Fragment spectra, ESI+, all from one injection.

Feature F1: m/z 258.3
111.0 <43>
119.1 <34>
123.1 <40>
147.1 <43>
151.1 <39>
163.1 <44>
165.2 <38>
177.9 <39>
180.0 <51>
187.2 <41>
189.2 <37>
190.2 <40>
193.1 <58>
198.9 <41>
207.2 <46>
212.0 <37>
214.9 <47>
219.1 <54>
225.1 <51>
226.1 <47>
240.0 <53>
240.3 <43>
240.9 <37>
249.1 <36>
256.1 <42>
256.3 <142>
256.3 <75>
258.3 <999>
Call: Best ion formula, uncertain: C16H36NO+. This scan alone may not settle the call. RT 5.4 min.

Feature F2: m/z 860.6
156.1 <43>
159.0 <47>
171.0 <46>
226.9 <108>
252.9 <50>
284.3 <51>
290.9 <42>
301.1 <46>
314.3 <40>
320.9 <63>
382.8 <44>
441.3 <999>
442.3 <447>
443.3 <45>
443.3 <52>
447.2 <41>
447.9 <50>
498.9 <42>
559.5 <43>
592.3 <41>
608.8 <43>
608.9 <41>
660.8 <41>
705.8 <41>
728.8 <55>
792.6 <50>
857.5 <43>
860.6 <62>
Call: Best ion formula, uncertain: C52H84NaO8+. The selected precursor is its M+1 isotope peak. RT 10.5 min.

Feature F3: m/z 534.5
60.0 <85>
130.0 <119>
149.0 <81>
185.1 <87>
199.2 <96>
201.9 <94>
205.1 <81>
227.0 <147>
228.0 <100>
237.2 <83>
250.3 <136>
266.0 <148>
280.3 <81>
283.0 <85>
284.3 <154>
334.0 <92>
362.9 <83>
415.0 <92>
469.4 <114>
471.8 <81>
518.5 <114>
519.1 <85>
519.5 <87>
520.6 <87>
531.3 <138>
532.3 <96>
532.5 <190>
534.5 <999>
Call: Best ion formula, uncertain: C34H64NO3+. This scan alone may not settle the call. RT 12.1 min.

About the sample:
Organism or sample type: Cyanobacteria
Mass spectrometer: maXis
Preparation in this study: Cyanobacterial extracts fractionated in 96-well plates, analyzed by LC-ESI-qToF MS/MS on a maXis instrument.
Sample: method: LC-ESI-qToF MS/MS, maXis
Project: Cyanobacteria
Accession: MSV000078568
